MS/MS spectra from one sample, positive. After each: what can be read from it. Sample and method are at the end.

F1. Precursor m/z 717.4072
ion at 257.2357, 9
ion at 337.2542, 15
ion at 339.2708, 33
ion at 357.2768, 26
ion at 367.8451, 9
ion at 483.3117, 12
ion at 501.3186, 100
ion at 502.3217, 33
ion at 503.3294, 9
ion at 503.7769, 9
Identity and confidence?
Tentative composition C36H61O14+. RT 265 s.

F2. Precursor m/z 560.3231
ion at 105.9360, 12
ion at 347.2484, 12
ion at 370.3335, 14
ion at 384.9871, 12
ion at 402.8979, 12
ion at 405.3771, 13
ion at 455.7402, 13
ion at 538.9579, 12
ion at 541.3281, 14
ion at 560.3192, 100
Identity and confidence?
Tentative composition C29H47NNaO8+. Another ion of the same compound would help confirm this. RT 249 s.

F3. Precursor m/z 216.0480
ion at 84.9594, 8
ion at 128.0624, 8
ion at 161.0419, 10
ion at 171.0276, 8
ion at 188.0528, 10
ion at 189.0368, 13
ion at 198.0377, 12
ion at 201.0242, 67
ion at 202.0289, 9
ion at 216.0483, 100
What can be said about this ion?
Likely formula C12H9NOS ([M+H]+, ion C12H10NOS+). A better scan would help confirm this. RT 260 s.
Peaks:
- m/z 128.0624 C10H8+•
- m/z 161.0419 C10H9S+ loss of C2HNO
- m/z 188.0528 C11H10NS+ loss of CO
- m/z 189.0368 C11H9OS+ loss of HCN
- m/z 198.0377 C12H8NS+ loss of H2O
- m/z 201.0242 C11H7NOS+•
- m/z 216.0483 C12H10NOS+ precursor

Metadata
Source given for the study: multiple bacteria species
Mass spectrometer: maXis
Study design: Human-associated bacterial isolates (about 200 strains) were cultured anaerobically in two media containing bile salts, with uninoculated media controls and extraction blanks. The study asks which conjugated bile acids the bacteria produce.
Extract: methanol
Strain: Bifidobacterium sp. 12_1_47BFAA
Method: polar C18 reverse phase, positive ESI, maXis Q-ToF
Material: bacterial culture
Medium: fecal culture medium with bile salts
Time: 72 h anaerobic incubation
Data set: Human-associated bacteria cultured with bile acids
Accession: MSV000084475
